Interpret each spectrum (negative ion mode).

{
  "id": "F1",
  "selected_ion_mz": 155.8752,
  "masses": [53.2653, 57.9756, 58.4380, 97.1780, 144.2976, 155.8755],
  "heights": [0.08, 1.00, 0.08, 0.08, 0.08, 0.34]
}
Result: Likely inorganic or metal-containing ion. This scan alone may not settle the call. RT 849 s. Collision energy 53.

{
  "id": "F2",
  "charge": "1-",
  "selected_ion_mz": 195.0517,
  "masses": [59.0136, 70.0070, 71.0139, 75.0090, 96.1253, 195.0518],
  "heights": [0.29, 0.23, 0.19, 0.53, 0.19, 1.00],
  "assignment": ["C2H3O2-", "", "C3H3O2-", "C2H3O3-", "", "precursor"]
}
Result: Tentative composition C7H7N4O3-. RT 866 s. Collision energy 53.

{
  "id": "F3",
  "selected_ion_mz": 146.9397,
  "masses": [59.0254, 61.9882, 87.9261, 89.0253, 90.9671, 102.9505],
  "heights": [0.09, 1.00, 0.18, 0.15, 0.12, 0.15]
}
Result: Likely inorganic or metal-containing ion. This scan alone may not settle the call. The spectrum may be mixed. RT 849 s. Collision energy 53.

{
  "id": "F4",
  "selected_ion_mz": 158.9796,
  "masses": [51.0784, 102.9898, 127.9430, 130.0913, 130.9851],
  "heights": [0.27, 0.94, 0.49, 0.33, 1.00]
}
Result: Likely inorganic or metal-containing ion. This scan alone may not settle the call. RT 853 s. Collision energy 53.

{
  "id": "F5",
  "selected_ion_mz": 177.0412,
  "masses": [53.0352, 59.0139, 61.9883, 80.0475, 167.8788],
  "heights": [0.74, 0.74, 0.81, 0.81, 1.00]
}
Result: Tentative composition C7H5N4O2-. This ion alone may not settle the call. Much of the strong signal is not assigned to this ion. RT 863 s. Collision energy 53.

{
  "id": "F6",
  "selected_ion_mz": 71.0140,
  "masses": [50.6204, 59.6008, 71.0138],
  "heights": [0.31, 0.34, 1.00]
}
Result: Tentative composition C3H3O2-. This ion alone may not settle the call. RT 849 s. Collision energy 53.

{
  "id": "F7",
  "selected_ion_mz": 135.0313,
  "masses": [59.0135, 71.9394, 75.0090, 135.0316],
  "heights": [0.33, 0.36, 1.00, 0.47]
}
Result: Tentative composition C5H3N4O-. This ion alone may not settle the call. The spectrum may be mixed. RT 868 s. Collision energy 53.

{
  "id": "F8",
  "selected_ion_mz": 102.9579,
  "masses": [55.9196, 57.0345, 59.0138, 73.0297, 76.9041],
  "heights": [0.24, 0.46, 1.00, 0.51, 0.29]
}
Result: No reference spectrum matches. Formula: undetermined. The spectrum may be mixed. RT 859 s. Collision energy 53.

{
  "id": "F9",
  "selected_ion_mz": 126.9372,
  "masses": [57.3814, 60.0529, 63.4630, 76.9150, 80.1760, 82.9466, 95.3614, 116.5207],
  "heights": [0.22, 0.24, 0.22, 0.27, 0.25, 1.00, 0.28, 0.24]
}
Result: Likely inorganic or metal-containing ion. This scan alone may not settle the call. RT 856 s. Collision energy 53.

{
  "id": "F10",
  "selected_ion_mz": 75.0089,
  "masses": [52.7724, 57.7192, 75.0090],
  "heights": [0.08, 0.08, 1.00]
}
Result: Ion formula C2H3O3-; adduct and structure open. This scan alone may not settle the call. RT 849 s. Collision energy 53.

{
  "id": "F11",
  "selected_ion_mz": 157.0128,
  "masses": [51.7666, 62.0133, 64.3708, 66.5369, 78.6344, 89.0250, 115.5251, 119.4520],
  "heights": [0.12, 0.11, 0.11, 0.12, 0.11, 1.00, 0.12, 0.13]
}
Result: Tentative composition C5H2N4NaO-. This ion alone may not settle the call. Much of the strong signal is not assigned to this ion. RT 869 s. Collision energy 53.

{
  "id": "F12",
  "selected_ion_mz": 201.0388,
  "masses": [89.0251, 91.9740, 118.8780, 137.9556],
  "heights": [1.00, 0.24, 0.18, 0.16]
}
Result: Tentative composition C7H6N4NaO2-. This ion alone may not settle the call. RT 869 s. Collision energy 53.

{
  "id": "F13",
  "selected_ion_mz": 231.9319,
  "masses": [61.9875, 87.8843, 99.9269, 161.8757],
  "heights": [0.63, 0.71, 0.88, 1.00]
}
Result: Likely inorganic or metal-containing ion. RT 853 s. Collision energy 53.

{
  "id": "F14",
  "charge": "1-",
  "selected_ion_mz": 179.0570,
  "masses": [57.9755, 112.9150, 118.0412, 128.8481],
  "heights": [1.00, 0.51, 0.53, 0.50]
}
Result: Tentative composition C7H7N4O2-. Much of the strong signal is not assigned to this ion. RT 869 s. Collision energy 53.

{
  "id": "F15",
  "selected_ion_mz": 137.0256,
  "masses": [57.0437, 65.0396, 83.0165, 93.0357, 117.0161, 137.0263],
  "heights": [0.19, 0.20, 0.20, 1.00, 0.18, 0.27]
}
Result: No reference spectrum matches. Formula: undetermined. Losses from the precursor: CO2 to 93.0357. The spectrum may be mixed. RT 863 s. Collision energy 53.

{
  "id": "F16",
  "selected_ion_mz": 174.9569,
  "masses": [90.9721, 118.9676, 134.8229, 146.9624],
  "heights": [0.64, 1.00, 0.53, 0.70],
  "assignment": ["", "H5ClO3P-", "", "CH5ClO4P-"]
}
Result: Tentative composition C2H5ClO5P-. RT 856 s. Collision energy 53.

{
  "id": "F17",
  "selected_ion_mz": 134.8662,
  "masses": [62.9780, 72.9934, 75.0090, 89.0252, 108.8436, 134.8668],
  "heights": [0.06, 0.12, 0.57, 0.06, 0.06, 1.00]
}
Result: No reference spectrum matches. Formula: undetermined. The spectrum may be mixed. RT 849 s. Collision energy 53.

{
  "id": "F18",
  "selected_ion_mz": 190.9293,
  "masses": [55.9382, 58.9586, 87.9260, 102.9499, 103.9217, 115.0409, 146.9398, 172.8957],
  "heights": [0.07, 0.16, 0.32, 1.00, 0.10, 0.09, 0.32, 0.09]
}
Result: Likely inorganic or metal-containing ion. RT 865 s. Collision energy 53.

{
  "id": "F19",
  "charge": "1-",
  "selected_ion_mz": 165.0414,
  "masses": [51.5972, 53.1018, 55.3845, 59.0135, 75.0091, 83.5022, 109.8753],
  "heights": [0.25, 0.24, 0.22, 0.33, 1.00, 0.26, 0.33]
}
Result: Tentative composition C6H5N4O2-. Much of the strong signal is not assigned to this ion. RT 869 s. Collision energy 53.

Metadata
Organism: Rattus norvegicus
Instrument: Thermo Q Exactive Orbitrap
Sample: material: serum; treatment: vehicle (saline); time: 3 weeks treatment; health: control (group housed); group: Control; chromatography: HILIC; SeQuant ZIC-HILIC (150 x 2.1mm,5um)
Study: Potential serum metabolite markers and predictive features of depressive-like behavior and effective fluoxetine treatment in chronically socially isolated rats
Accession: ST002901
